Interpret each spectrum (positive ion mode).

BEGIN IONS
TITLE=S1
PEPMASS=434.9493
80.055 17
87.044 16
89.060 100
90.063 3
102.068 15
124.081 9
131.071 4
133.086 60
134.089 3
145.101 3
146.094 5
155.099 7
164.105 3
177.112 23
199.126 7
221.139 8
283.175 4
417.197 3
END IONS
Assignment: By mass alone: 133.086 C6H13O3+, 89.060 C4H9O2+, 87.044 C4H7O2+. Commonly read as 133.086 (polyethylene glycol unit), 89.060 (polyethylene glycol unit), though other structures fit. No confident formula. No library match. RT = 362 s

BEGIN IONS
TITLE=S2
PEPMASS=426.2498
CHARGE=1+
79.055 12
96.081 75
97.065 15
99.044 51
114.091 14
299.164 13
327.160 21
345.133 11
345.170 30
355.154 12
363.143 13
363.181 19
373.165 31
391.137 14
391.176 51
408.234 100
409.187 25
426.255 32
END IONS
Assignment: Best ion formula, uncertain: C22H36NO7+. This scan alone may not settle the call. (p = 0.73). RT = 372 s.
Peak formulas, by exact mass: 79.055 C6H7+; 96.081 C6H10N+; 97.065 C6H9O+; 99.044 C5H7O2+; 114.091 C6H12NO+; 299.164 C19H23O3+; 327.160 C20H23O4+ (C2H13NO3 lost); 345.170 C20H25O5+ (C2H11NO2 lost); 363.181 C20H27O6+ (C2H9NO lost)

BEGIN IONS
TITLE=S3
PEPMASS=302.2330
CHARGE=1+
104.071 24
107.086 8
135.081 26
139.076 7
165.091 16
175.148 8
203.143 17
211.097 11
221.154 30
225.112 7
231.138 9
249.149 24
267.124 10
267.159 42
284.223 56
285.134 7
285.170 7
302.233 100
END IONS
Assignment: Best ion formula, uncertain: C16H32NO4+. (p = 0.82). RT = 355 s.
Peak formulas, by exact mass: 104.071 C4H10NO2+; 107.086 C8H11+; 135.081 C9H11O+; 139.076 C8H11O2+; 165.091 C10H13O2+; 175.148 C13H19+; 203.143 C14H19O+ (C2H13NO3 lost); 221.154 C14H21O2+ (C2H11NO2 lost); 284.223 C16H30NO3+ (H2O lost); 302.233 precursor

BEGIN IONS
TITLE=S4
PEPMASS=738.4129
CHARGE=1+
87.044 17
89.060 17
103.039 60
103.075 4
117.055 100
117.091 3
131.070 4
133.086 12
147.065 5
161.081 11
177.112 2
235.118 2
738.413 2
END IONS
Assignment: [M+NH4]+ of C31H60O18; best candidate, uncertain: COC(=O)COCCOCCOCCOCCOCCOCCOCCOCCOCCOCCOCCOCCOCCOCC(=O)O. Class: Carboxylic acids and derivatives. (p = 0.54). RT = 340 s.
Possible structures for C31H60O18 [M+NH4]+ (probability): COC(=O)COCCOCCOCCOCCOCCOCCOCCOCCOCCOCCOCCOCCOCCOCC(=O)O (0.54); not listed (0.46)
Peak formulas, by exact mass: 87.044 C4H7O2+; 89.060 C4H9O2+; 103.039 C4H7O3+; 117.055 C5H9O3+; 131.070 C6H11O3+; 133.086 C6H13O3+; 147.065 C6H11O4+; 161.081 C7H13O4+; 738.413 precursor

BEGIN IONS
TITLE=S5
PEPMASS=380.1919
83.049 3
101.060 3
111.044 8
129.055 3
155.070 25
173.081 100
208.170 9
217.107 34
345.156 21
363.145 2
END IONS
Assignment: Likely O=C(O)CCCCC(=O)OCCOCCOC(=O)CCCCC(=O)O (C16H26O9, [M+NH4]+). (p = 0.79). RT = 342 s.
Possible structures for C16H26O9 [M+NH4]+ (probability): O=C(O)CCCCC(=O)OCCOCCOC(=O)CCCCC(=O)O (0.79); not listed (0.21)
Peak formulas, by exact mass: 111.044 C6H7O2+; 155.070 C8H11O3+; 173.081 C8H13O4+ (piece *CCOC(=O)CCCCC(=O)O); 208.170 C13H22NO+; 217.107 C10H17O5+ (piece *CCOCCOC(=O)CCCCC(=O)O); 345.156 C16H25O8+ (H2O + NH3 lost)

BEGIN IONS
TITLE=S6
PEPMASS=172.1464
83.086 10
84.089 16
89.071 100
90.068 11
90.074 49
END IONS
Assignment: By mass alone: 89.071 C3H9N2O+, 83.086 C6H11+. No confident formula. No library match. RT = 340 s

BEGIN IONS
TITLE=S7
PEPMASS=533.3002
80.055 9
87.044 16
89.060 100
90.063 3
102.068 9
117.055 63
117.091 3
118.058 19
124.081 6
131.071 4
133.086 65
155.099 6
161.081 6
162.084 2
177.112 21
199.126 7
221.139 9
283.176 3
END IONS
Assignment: By mass alone: 161.081 C7H13O4+, 133.086 C6H13O3+, 117.055 C5H9O3+, 89.060 C4H9O2+, 87.044 C4H7O2+. Commonly read as 133.086 (polyethylene glycol unit), 89.060 (polyethylene glycol unit), though other structures fit. No confident formula. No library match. RT = 343 s

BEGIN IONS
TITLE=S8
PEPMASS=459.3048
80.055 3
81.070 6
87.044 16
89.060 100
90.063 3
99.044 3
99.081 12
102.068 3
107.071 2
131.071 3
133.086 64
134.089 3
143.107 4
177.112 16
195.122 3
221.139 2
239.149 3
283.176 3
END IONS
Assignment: By mass alone: 133.086 C6H13O3+, 99.081 C6H11O+, 89.060 C4H9O2+, 87.044 C4H7O2+, 81.070 C6H9+. Commonly read as 133.086 (polyethylene glycol unit), 89.060 (polyethylene glycol unit), though other structures fit. No confident formula. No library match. RT = 368 s

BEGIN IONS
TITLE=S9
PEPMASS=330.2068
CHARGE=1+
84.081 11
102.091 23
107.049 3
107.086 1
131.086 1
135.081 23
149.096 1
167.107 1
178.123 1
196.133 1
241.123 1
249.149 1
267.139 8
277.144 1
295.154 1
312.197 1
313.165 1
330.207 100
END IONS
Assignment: [M+H]+ of C20H27NO3; a weak lead is CN(C)CC(O)COc1ccc(C(C)(C)c2ccc(O)cc2)cc1 or something close to it. Class: Benzene and substituted derivatives. (p = 0.51). RT = 367 s.
Possible structures for C20H27NO3 [M+H]+ (probability): CN(C)CC(O)COc1ccc(C(C)(C)c2ccc(O)cc2)cc1 (0.35); CCNCC(O)COc1ccc(C(C)(C)c2ccc(O)cc2)cc1 (in silico) (0.07); not listed (0.58)
Peak formulas, by exact mass: 84.081 C5H10N+; 102.091 C5H12NO+; 107.049 C7H7O+; 107.086 C8H11+; 135.081 C9H11O+; 149.096 C10H13O+; 267.139 C18H19O2+ (C2H9NO lost); 330.207 precursor

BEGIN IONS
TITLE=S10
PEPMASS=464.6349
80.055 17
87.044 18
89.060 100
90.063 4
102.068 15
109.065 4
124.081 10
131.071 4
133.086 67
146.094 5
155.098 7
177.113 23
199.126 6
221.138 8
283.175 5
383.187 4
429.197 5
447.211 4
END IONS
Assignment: By mass alone: 133.086 C6H13O3+, 89.060 C4H9O2+, 87.044 C4H7O2+. Commonly read as 133.086 (polyethylene glycol unit), 89.060 (polyethylene glycol unit), though other structures fit. No confident formula. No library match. RT = 369 s

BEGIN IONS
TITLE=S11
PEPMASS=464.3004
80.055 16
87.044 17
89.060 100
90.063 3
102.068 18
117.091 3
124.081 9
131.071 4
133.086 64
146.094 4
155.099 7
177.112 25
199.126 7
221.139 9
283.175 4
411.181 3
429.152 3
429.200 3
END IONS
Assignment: By mass alone: 133.086 C6H13O3+, 89.060 C4H9O2+, 87.044 C4H7O2+. Commonly read as 133.086 (polyethylene glycol unit), 89.060 (polyethylene glycol unit), though other structures fit. Tentative formulas, best first: C26H42NO6+ (score 0.21, explains 64%). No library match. RT = 369 s

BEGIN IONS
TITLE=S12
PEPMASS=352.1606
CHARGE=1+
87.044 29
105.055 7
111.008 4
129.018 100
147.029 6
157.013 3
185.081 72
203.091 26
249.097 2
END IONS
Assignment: [M+NH4]+ of C14H22O9; a weak lead is CCCCOC(=O)COC(=O)C(O)(CC(=O)OC)CC(=O)OC or something close to it. Class: Carboxylic acids and derivatives. (p = 0.51). RT = 341 s.
Peak formulas, by exact mass: 87.044 C4H7O2+; 105.055 C4H9O3+; 111.008 C5H3O3+; 129.018 C5H5O4+; 147.029 C5H7O5+; 185.081 C9H13O4+; 203.091 C9H15O5+

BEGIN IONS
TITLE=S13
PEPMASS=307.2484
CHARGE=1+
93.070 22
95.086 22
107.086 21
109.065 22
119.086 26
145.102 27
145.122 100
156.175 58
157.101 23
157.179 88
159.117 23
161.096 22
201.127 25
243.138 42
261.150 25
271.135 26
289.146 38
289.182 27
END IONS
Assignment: Best ion formula, uncertain: C16H35O5+. This scan alone may not settle the call. RT = 368 s

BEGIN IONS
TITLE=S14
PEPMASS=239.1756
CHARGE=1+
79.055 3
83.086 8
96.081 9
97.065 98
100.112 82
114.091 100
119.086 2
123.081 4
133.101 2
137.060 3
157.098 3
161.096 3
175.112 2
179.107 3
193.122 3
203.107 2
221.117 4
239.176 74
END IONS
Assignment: C13H23N2O2+; most likely C13H22N2O2 as [M+H]+. No structure assigned. (p = 0.87). RT = 351 s.
Possible structures for C13H22N2O2 [M+H]+ (probability): 1-cyclohexyl-3-(4-oxocyclohexyl)urea, O=C1CCC(NC(=O)NC2CCCCC2)CC1 (0.27); not listed (0.73)
Peak formulas, by exact mass: 83.086 C6H11+; 96.081 C6H10N+; 97.065 C6H9O+; 100.112 C6H14N+; 114.091 C6H12NO+; 239.176 precursor

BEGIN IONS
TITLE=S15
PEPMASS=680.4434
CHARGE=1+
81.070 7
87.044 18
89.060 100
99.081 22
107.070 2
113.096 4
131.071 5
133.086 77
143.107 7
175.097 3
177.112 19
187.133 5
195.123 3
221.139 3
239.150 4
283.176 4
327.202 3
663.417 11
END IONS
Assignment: [M+NH4]+ of C30H62O15; a weak lead is OCCOCCOCCOCCOCCOCCOCCCCOCCOCCOCCOCCOCCOCCOCCO or something close to it. Class: Organooxygen compounds. (p = 0.52). RT = 341 s.
Possible structures for C30H62O15 [M+NH4]+ (probability): CCOCCOCCOCCOCCOCCOCCOCCOCCOCCOCCOCCOCCOCCOCCO (0.30); OCCOCCOCCOCCOCCOCCOCCCCOCCOCCOCCOCCOCCOCCOCCO (0.17); not listed (0.53)
Peak formulas, by exact mass: 81.070 C6H9+; 87.044 C4H7O2+; 89.060 C4H9O2+; 99.081 C6H11O+; 131.071 C6H11O3+; 133.086 C6H13O3+; 143.107 C8H15O2+; 177.112 C8H17O4+; 187.133 C10H19O3+; 283.176 C12H27O7+; 663.417 C30H63O15+ (NH3 lost)

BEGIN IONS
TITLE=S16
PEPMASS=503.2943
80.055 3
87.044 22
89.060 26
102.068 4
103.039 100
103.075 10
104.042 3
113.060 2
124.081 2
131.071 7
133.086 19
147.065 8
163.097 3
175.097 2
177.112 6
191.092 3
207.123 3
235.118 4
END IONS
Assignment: By mass alone: 147.065 C6H11O4+, 133.086 C6H13O3+, 131.071 C6H11O3+, 103.075 C5H11O2+, 103.039 C4H7O3+, 89.060 C4H9O2+, 87.044 C4H7O2+. Commonly read as 133.086 (polyethylene glycol unit), 89.060 (polyethylene glycol unit), though other structures fit. No confident formula. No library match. RT = 343 s

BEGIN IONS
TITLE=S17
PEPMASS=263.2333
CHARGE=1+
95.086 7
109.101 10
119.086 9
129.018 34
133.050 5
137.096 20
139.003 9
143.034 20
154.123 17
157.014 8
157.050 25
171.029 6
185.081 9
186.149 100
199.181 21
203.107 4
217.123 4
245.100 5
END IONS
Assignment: No confident formula. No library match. RT = 354 s

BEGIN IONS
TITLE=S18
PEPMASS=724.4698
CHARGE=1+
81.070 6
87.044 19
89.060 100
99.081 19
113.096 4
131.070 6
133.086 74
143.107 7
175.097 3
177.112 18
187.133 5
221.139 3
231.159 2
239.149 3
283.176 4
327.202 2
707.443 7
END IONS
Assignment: C32H70NO16+; most likely C32H66O16 as [M+NH4]+. No structure assigned. Class: Organooxygen compounds. (p = 0.80). RT = 347 s.
Peak formulas, by exact mass: 81.070 C6H9+; 87.044 C4H7O2+; 89.060 C4H9O2+; 99.081 C6H11O+; 131.070 C6H11O3+; 133.086 C6H13O3+; 143.107 C8H15O2+; 177.112 C8H17O4+; 187.133 C10H19O3+; 707.443 C32H67O16+ (NH3 lost)

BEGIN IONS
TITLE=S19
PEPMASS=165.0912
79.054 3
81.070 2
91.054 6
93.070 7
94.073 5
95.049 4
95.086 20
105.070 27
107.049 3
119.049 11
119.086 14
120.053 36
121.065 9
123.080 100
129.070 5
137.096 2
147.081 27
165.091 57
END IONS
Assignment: C10H13O2+; most likely C10H12O2 as [M+H]+. No structure assigned. (p = 0.86). RT = 359 s.
Peak formulas, by exact mass: 91.054 C7H7+ (C3H6O2 lost); 93.070 C7H9+ (C3H4O2 lost); 95.086 C7H11+ (C3H2O2 lost); 105.070 C8H9+ (C2H4O2 lost); 119.049 C8H7O+ (C2H6O lost); 119.086 C9H11+ (CH2O2 lost); 121.065 C8H9O+ (C2H4O lost); 123.080 C8H11O+ (C2H2O lost); 129.070 C10H9+ (2 H2O lost); 147.081 C10H11O+ (H2O lost); 165.091 precursor

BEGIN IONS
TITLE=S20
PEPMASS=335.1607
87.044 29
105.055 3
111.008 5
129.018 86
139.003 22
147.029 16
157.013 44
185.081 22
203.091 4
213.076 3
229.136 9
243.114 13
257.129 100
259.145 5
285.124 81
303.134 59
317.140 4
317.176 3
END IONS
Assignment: C17H23N2O5+; most likely C17H22N2O5 as [M+H]+. No structure assigned. (p = 0.74). RT = 359 s.
Peak formulas, by exact mass: 87.044 C4H7O2+; 111.008 C5H3O3+; 129.018 C5H5O4+; 147.029 C5H7O5+; 157.013 C6H5O5+; 185.081 C9H13O4+; 257.129 C15H17N2O2+ (C2H6O3 lost); 259.145 C15H19N2O2+ (C2H4O3 lost); 285.124 C16H17N2O3+ (CH6O2 lost); 303.134 C16H19N2O4+ (CH4O lost)

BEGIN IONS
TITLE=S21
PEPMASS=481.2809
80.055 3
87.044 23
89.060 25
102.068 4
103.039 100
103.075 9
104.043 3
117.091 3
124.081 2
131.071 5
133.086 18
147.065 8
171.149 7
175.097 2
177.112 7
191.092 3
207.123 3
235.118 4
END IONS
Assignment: By mass alone: 171.149 C9H19N2O+, 147.065 C6H11O4+, 133.086 C6H13O3+, 131.071 C6H11O3+, 103.075 C5H11O2+, 103.039 C4H7O3+, 89.060 C4H9O2+, 87.044 C4H7O2+. Commonly read as 133.086 (polyethylene glycol unit), 89.060 (polyethylene glycol unit), though other structures fit. Tentative formulas, best first: C26H41O8+ (score 0.50, explains 87%). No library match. RT = 338 s

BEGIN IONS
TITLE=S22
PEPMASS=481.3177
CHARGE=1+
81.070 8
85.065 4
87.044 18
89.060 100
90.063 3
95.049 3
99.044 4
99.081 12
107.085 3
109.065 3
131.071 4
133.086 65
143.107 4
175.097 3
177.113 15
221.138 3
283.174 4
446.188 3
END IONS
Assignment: By mass alone: 133.086 C6H13O3+, 99.081 C6H11O+, 89.060 C4H9O2+, 87.044 C4H7O2+, 81.070 C6H9+. Commonly read as 133.086 (polyethylene glycol unit), 89.060 (polyethylene glycol unit), though other structures fit. Tentative formulas, best first: C27H45O7+ (score 0.26, explains 88%). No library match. RT = 372 s

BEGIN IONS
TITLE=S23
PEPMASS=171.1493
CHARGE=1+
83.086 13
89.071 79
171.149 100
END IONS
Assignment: C9H19N2O+; most likely C9H18N2O as [M+H]+. No structure assigned. (p = 0.93). RT = 341 s.
Possible structures for C9H18N2O [M+H]+ (probability): 2-amino-N-cyclohexylpropanamide, CC(N)C(=O)NC1CCCCC1 (0.08); 2-(methylamino)-N-(1-methylcyclopentyl)acetamide, CNCC(=O)NC1(C)CCCC1 (0.04); 1-Cyclohexyl-3-ethylurea, CCNC(=O)NC1CCCCC1 (0.04); not listed (0.84)
Peak formulas, by exact mass: 83.086 C6H11+ (C3H8N2O lost); 89.071 C3H9N2O+ (C6H10 lost); 171.149 precursor

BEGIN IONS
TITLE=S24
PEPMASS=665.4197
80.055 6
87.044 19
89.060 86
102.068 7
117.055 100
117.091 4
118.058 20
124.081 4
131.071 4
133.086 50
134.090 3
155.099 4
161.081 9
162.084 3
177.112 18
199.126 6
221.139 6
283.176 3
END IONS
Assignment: By mass alone: 161.081 C7H13O4+, 133.086 C6H13O3+, 117.055 C5H9O3+, 89.060 C4H9O2+, 87.044 C4H7O2+. Commonly read as 133.086 (polyethylene glycol unit), 89.060 (polyethylene glycol unit), though other structures fit. No confident formula. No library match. RT = 365 s

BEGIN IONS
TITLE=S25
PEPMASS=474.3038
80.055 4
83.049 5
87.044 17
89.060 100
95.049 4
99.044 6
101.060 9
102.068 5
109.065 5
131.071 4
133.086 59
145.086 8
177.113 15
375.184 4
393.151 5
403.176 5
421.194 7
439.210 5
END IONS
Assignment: By mass alone: 145.086 C7H13O3+, 133.086 C6H13O3+, 109.065 C7H9O+, 101.060 C5H9O2+, 99.044 C5H7O2+, 89.060 C4H9O2+, 87.044 C4H7O2+. Commonly read as 133.086 (polyethylene glycol unit), 89.060 (polyethylene glycol unit), though other structures fit. No confident formula. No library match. RT = 356 s

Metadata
Source given for the study: environmental samples
Mass spectrometer: Q Exactive
Preparation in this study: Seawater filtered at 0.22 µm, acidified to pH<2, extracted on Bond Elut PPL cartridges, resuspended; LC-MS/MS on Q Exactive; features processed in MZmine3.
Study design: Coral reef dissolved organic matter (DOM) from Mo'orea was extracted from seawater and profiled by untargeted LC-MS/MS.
Material: seawater DOM (PPL extract)
Setting: coral reef, Mo'orea
Method: Q Exactive LC-MS/MS, PPL extract
Study: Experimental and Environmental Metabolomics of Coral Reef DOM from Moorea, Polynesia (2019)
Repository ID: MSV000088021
